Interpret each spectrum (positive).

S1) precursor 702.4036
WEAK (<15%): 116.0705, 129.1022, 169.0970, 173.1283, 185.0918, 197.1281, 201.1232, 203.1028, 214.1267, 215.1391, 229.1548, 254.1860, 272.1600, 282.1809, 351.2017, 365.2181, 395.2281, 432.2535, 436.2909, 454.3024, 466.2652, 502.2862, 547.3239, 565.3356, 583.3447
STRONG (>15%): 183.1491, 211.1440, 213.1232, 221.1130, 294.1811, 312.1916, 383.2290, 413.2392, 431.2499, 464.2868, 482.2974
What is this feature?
Tentative composition C31H56N7O11+. This ion alone may not settle the call. (p = 0.88). Retention time: 2.8 min.
Peaks: m/z 116.0705 C5H10NO2+; m/z 129.1022 C6H13N2O+; m/z 169.0970 C8H13N2O2+; m/z 173.1283 C8H17N2O2+; m/z 183.1491 C10H19N2O+; m/z 197.1281 C10H17N2O2+; m/z 201.1232 C9H17N2O3+; m/z 203.1028 C8H15N2O4+; m/z 211.1440 C11H19N2O2+; m/z 213.1232 C10H17N2O3+; m/z 215.1391 C10H19N2O3+; m/z 221.1130 C8H17N2O5+; m/z 229.1548 C11H21N2O3+; m/z 254.1860 C13H24N3O2+; m/z 272.1600 C12H22N3O4+; m/z 282.1809 C14H24N3O3+; m/z 294.1811 C15H24N3O3+; m/z 502.2862 C22H40N5O8+; m/z 547.3239 C26H47N2O10+ loss of C5H9N5O; m/z 583.3447 C27H47N6O8+ loss of C4H9NO3

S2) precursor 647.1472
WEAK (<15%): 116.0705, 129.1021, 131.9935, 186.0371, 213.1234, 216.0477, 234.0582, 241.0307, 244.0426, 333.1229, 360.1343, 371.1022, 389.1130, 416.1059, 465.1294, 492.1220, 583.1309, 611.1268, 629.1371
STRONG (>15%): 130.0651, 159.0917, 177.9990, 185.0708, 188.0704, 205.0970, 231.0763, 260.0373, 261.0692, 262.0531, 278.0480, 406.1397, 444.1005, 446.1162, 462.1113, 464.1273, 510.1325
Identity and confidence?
Small ions: 159.0917 C10H11N2+, 130.0651 C9H8N+, 116.0705 C5H10NO2+. Possible markers: 159.0917 (tryptophan immonium), 130.0651 (indole methylene). Ranked ion formulas (unconfirmed): C19H33N6O15P2+ 0.48; C32H27N2O13+ 0.16. Retention time: 2.9 min.

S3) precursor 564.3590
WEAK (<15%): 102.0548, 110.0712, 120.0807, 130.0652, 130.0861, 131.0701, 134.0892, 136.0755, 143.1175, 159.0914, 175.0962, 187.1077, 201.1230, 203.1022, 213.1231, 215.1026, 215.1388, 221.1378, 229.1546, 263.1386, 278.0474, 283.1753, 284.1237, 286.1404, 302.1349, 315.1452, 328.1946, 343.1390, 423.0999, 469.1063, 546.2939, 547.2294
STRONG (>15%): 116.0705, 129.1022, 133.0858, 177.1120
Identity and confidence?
[M+NH4]+ of C24H50O13, probably dodecaethylene glycol, OCCOCCOCCOCCOCCOCCOCCOCCOCCOCCOCCOCCO. (p = 0.83). Retention time: 2.9 min.
Structure candidates for C24H50O13 [M+NH4]+, most likely first: 0.83 dodecaethylene glycol, OCCOCCOCCOCCOCCOCCOCCOCCOCCOCCOCCOCCO; 0.04 OCCOCCOCCOCCOCCOCCCCOCCOCCOCCOCCOCCOO; 0.13 other
Peaks: m/z 131.0701 C6H11O3+; m/z 133.0858 C6H13O3+; m/z 177.1120 C8H17O4+; m/z 221.1378 C10H21O5+

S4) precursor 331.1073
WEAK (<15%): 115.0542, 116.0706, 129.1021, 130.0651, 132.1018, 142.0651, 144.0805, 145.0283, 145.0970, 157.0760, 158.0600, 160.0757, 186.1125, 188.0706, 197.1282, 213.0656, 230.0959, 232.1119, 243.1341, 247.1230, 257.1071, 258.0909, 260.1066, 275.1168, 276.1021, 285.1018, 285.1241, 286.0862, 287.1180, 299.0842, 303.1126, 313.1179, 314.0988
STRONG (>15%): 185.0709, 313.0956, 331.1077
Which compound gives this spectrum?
C20H15N2O3+; most likely C20H14N2O3 as [M+H]+. No structure assigned. (p = 0.86). Retention time: 2.9 min.
Peaks: m/z 130.0651 C9H8N+; m/z 142.0651 C10H8N+ loss of C10H7NO3; m/z 144.0805 C10H10N+ loss of C10H5NO3; m/z 145.0283 C9H5O2+ loss of C11H10N2O; m/z 157.0760 C10H9N2+ loss of C10H6O3; m/z 158.0600 C10H8NO+ loss of C10H7NO2; m/z 160.0757 C10H10NO+ loss of C10H5NO2; m/z 185.0709 C11H9N2O+ loss of C9H6O2; m/z 188.0706 C11H10NO2+ loss of C9H5NO; m/z 213.0656 C12H9N2O2+ loss of C8H6O; m/z 230.0959 C17H12N+ loss of C3H3NO3; m/z 232.1119 C17H14N+ loss of C3HNO3; m/z 247.1230 C17H15N2+ loss of C3O3; m/z 257.1071 C18H13N2+ loss of C2H2O3; m/z 258.0909 C18H12NO+ loss of C2H3NO2; m/z 260.1066 C18H14NO+ loss of C2HNO2; m/z 275.1168 C18H15N2O+ loss of C2O2; m/z 276.1021 C18H14NO2+ loss of C2HNO; m/z 285.1018 C19H13N2O+ loss of CH2O2; m/z 286.0862 C19H12NO2+ loss of CH3NO; m/z 287.1180 C19H15N2O+ loss of CO2; m/z 303.1126 C19H15N2O2+ loss of CO; m/z 313.0956 C20H13N2O2+ loss of H2O; m/z 331.1077 C20H15N2O3+ precursor

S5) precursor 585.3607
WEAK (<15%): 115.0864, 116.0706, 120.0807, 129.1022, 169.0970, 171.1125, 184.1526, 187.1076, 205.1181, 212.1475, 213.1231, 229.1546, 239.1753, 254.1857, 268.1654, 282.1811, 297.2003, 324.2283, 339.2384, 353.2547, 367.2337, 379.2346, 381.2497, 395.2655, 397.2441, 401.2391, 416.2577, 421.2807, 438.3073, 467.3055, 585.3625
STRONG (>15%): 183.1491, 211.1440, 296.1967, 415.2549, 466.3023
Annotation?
C27H49N6O8+; most likely C27H48N6O8 as [M+H]+. No structure assigned. (p = 0.72). Retention time: 2.9 min.
Peaks: m/z 116.0706 C5H10NO2+; m/z 129.1022 C6H13N2O+; m/z 183.1491 C10H19N2O+; m/z 205.1181 C8H17N2O4+; m/z 211.1440 C11H19N2O2+; m/z 213.1231 C10H17N2O3+; m/z 229.1546 C11H21N2O3+; m/z 268.1654 C13H22N3O3+; m/z 282.1811 C14H24N3O3+; m/z 296.1967 C15H26N3O3+; m/z 397.2441 C19H33N4O5+ loss of C8H16N2O3; m/z 401.2391 C18H33N4O6+ loss of C9H16N2O2; m/z 415.2549 C19H35N4O6+ loss of C8H14N2O2; m/z 466.3023 C23H40N5O5+ loss of C4H9NO3; m/z 585.3625 C27H49N6O8+ precursor

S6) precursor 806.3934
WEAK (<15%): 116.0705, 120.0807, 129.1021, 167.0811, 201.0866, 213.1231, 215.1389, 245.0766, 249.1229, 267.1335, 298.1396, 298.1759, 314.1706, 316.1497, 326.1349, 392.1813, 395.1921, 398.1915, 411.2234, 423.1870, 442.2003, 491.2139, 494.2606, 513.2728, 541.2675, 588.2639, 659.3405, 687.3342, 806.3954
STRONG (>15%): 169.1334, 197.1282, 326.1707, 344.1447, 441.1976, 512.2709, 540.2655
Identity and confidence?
Tentative composition C37H56N7O13+. This ion alone may not settle the call. (p = 0.69). Retention time: 2.9 min.
Peaks: m/z 116.0705 C5H10NO2+; m/z 120.0807 C8H10N+; m/z 169.1334 C9H17N2O+; m/z 197.1282 C10H17N2O2+; m/z 201.0866 C8H13N2O4+; m/z 215.1389 C10H19N2O3+; m/z 245.0766 C9H13N2O6+; m/z 267.1335 C13H19N2O4+; m/z 687.3342 C33H47N6O10+ loss of C4H9NO3; m/z 806.3954 C37H56N7O13+ precursor

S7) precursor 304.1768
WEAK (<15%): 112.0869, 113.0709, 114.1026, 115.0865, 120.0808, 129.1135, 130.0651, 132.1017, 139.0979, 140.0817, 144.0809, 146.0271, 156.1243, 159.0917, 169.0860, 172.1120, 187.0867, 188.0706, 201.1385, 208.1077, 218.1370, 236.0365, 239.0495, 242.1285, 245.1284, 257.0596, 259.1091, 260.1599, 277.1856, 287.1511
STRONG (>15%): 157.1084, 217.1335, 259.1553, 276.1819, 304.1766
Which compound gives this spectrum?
[M+H]+ of C15H21N5O2; a weak lead is N=C(N)NCCCC1NC(=O)C(Cc2ccccc2)NC1=O or something close to it. (p = 0.59). Retention time: 3.0 min.
Structure candidates for C15H21N5O2 [M+H]+, most likely first: 0.59 N=C(N)NCCCC1NC(=O)C(Cc2ccccc2)NC1=O; 0.41 other
Peaks: m/z 112.0869 C5H10N3+ loss of C10H12N2O2; m/z 113.0709 C5H9N2O+ loss of C10H13N3O; m/z 157.1084 C6H13N4O+ loss of C9H9NO; m/z 188.0706 C11H10NO2+ loss of C4H12N4; m/z 217.1335 C13H17N2O+ loss of C2H5N3O; m/z 245.1284 C14H17N2O2+ loss of CH5N3; m/z 259.1553 C14H19N4O+ loss of CH3NO; m/z 276.1819 C14H22N5O+ loss of CO; m/z 287.1511 C15H19N4O2+ loss of NH3; m/z 304.1766 C15H22N5O2+ precursor

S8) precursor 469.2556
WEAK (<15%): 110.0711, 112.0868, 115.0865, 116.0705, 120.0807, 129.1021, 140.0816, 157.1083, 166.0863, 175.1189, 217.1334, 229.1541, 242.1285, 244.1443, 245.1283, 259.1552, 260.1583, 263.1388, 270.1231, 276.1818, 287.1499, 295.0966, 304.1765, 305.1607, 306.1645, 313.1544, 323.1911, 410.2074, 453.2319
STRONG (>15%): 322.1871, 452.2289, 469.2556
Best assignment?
[M+H]+ of C24H32N6O4; a weak lead is Arg-Phe-Phe, NC(N)=NCCCC(N)C(=O)NC(Cc1ccccc1)C(=O)NC(Cc1ccccc1)C(=O)O or something close to it. Class: Polypeptides. (p = 0.52). Retention time: 3.2 min.
Structure candidates for C24H32N6O4 [M+H]+, most likely first: 0.39 Arg-Phe-Phe, NC(N)=NCCCC(N)C(=O)NC(Cc1ccccc1)C(=O)NC(Cc1ccccc1)C(=O)O; 0.05 Phe-Arg-Phe, NC(N)=NCCCC(NC(=O)C(N)Cc1ccccc1)C(=O)NC(Cc1ccccc1)C(=O)O; 0.56 other
Peaks: m/z 112.0868 C5H10N3+; m/z 115.0865 C5H11N2O+; m/z 116.0705 C5H10NO2+; m/z 120.0807 C8H10N+; m/z 140.0816 C6H10N3O+; m/z 157.1083 C6H13N4O+; m/z 217.1334 C13H17N2O+; m/z 244.1443 C14H18N3O+; m/z 245.1283 C14H17N2O2+; m/z 259.1552 C14H19N4O+; m/z 276.1818 C14H22N5O+ loss of C10H11NO3; m/z 287.1499 C15H19N4O2+ loss of C9H14N2O2; m/z 304.1765 C15H22N5O2+ loss of C9H11NO2; m/z 305.1607 C15H21N4O3+ loss of C9H12N2O; m/z 313.1544 C18H21N2O3+ loss of C6H12N4O; m/z 322.1871 C15H24N5O3+ loss of C9H9NO; m/z 410.2074 C23H28N3O4+ loss of CH5N3; m/z 452.2289 C24H30N5O4+ loss of NH3; m/z 469.2556 C24H33N6O4+ precursor

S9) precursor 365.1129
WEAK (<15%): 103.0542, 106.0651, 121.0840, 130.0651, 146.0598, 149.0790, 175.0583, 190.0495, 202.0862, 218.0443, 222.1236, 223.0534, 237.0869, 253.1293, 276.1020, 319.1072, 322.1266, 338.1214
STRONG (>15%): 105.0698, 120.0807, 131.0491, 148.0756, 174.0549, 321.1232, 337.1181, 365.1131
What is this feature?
Tentative composition C20H17N2O5+. (p = 0.81). Retention time: 3.2 min.
Peaks: m/z 103.0542 C8H7+; m/z 105.0698 C8H9+; m/z 106.0651 C7H8N+; m/z 120.0807 C8H10N+; m/z 130.0651 C9H8N+; m/z 131.0491 C9H7O+; m/z 148.0756 C9H10NO+; m/z 174.0549 C10H8NO2+ loss of C10H9NO3; m/z 319.1072 C19H15N2O3+ loss of CH2O2; m/z 321.1232 C19H17N2O3+ loss of CO2; m/z 337.1181 C19H17N2O4+ loss of CO; m/z 365.1131 C20H17N2O5+ precursor

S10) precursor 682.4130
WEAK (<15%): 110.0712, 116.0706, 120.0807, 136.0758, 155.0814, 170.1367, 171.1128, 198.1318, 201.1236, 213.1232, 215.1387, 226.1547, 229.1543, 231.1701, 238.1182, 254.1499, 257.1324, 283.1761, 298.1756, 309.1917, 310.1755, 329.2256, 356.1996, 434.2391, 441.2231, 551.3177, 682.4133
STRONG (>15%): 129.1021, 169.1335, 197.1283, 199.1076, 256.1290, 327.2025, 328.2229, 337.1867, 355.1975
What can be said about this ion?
Tentative composition C32H56N7O9+. (p = 0.54). Retention time: 3.2 min.
Peaks: m/z 110.0712 C5H8N3+; m/z 116.0706 C5H10NO2+; m/z 120.0807 C8H10N+; m/z 129.1021 C6H13N2O+; m/z 155.0814 C7H11N2O2+; m/z 169.1335 C9H17N2O+; m/z 171.1128 C8H15N2O2+; m/z 197.1283 C10H17N2O2+; m/z 199.1076 C9H15N2O3+; m/z 215.1387 C10H19N2O3+; m/z 226.1547 C11H20N3O2+; m/z 229.1543 C11H21N2O3+; m/z 231.1701 C11H23N2O3+; m/z 238.1182 C11H16N3O3+; m/z 254.1499 C12H20N3O3+; m/z 256.1290 C11H18N3O4+; m/z 682.4133 C32H56N7O9+ precursor

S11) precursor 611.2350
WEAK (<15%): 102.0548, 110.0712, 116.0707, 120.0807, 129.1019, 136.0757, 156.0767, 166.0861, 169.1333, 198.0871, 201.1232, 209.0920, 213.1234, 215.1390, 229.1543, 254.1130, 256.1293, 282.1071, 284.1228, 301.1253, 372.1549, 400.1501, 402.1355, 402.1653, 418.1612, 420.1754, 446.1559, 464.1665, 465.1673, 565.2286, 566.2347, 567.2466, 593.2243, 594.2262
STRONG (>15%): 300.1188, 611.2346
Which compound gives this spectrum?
Mass differences fit H2O to 593.2243, CH2O2 to 565.2286. Small ions: 156.0767 C6H10N3O2+, 116.0707 C5H10NO2+, 110.0712 C5H8N3+. Ranked ion formulas (unconfirmed): C30H35N4O10+ 0.23. Retention time: 3.3 min.

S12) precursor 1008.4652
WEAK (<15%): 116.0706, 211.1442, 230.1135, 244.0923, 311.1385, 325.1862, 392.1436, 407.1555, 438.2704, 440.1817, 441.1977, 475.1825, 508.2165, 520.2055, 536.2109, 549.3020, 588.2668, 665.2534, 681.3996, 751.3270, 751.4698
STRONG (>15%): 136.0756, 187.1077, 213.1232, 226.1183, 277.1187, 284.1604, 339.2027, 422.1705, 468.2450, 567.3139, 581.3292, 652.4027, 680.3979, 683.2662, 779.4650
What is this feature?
Small ions: 116.0706 C5H10NO2+. Retention time: 3.3 min.

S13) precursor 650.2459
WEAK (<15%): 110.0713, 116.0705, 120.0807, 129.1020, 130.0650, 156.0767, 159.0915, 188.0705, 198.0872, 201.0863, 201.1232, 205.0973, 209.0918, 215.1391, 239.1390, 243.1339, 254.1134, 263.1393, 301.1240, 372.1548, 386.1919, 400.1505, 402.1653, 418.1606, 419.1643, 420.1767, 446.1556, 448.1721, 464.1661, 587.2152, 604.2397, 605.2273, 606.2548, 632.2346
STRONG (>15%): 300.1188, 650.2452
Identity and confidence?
Tentative composition C32H36N5O10+. This ion alone may not settle the call. (p = 0.54). Retention time: 3.4 min.
Peaks: m/z 110.0713 C5H8N3+; m/z 116.0705 C5H10NO2+; m/z 129.1020 C6H13N2O+; m/z 156.0767 C6H10N3O2+; m/z 198.0872 C8H12N3O3+; m/z 201.1232 C9H17N2O3+; m/z 209.0918 C10H13N2O3+; m/z 254.1134 C11H16N3O4+; m/z 300.1188 C12H18N3O6+; m/z 400.1505 C20H22N3O6+; m/z 418.1606 C20H24N3O7+; m/z 420.1767 C20H26N3O7+; m/z 446.1556 C21H24N3O8+; m/z 464.1661 C21H26N3O9+ loss of C11H10N2O; m/z 604.2397 C31H34N5O8+ loss of CH2O2; m/z 632.2346 C32H34N5O9+ loss of H2O; m/z 650.2452 C32H36N5O10+ precursor

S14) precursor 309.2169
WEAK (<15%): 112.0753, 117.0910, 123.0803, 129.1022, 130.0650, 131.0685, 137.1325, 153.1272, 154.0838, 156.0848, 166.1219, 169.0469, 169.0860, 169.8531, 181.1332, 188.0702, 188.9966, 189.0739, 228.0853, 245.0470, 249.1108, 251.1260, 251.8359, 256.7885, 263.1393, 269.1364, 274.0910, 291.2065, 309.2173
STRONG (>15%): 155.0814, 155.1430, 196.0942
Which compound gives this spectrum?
C17H29N2O3+; most likely C17H28N2O3 as [M+H]+. No structure assigned. (p = 0.72). Retention time: 3.5 min.
Peaks: m/z 117.0910 C6H13O2+ loss of C11H16N2O; m/z 123.0803 C8H11O+ loss of C9H18N2O2; m/z 129.1022 C6H13N2O+ loss of C11H16O2; m/z 130.0650 C9H8N+ loss of C8H21NO3; m/z 153.1272 C10H17O+ loss of C7H12N2O2; m/z 155.0814 C7H11N2O2+ loss of C10H18O; m/z 155.1430 C10H19O+ loss of C7H10N2O2; m/z 166.1219 C10H16NO+ loss of C7H13NO2; m/z 181.1332 C10H17N2O+ loss of C7H12O2; m/z 291.2065 C17H27N2O2+ loss of H2O; m/z 309.2173 C17H29N2O3+ precursor

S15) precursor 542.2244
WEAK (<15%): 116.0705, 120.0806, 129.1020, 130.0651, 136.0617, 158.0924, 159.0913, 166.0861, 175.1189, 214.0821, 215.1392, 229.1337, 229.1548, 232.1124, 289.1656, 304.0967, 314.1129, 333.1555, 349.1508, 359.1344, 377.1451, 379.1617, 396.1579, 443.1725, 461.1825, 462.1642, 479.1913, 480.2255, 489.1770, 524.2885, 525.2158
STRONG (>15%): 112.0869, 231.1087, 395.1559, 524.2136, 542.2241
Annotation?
Tentative composition C26H32N5O8+. (p = 0.81). Retention time: 3.6 min.
Peaks: m/z 112.0869 C5H10N3+; m/z 116.0705 C5H10NO2+; m/z 120.0806 C8H10N+; m/z 158.0924 C6H12N3O2+; m/z 159.0913 C10H11N2+; m/z 175.1189 C6H15N4O2+; m/z 231.1087 C8H15N4O4+; m/z 349.1508 C16H21N4O5+ loss of C10H11NO3; m/z 377.1451 C17H21N4O6+ loss of C9H11NO2; m/z 379.1617 C17H23N4O6+ loss of C9H9NO2; m/z 395.1559 C17H23N4O7+ loss of C9H9NO; m/z 461.1825 C25H25N4O5+ loss of CH7NO3; m/z 480.2255 C25H30N5O5+ loss of CH2O3; m/z 524.2136 C26H30N5O7+ loss of H2O; m/z 542.2241 C26H32N5O8+ precursor

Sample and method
Organism: Streptomyces sp.
Mass spectrometer: Q Exactive
Study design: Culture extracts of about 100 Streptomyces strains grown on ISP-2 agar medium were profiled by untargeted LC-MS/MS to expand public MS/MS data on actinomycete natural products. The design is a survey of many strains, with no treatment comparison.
Extract: methanol
Time: 14 days
Method: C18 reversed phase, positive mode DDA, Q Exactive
Material: culture extract
Medium: ISP-2 agar
Study: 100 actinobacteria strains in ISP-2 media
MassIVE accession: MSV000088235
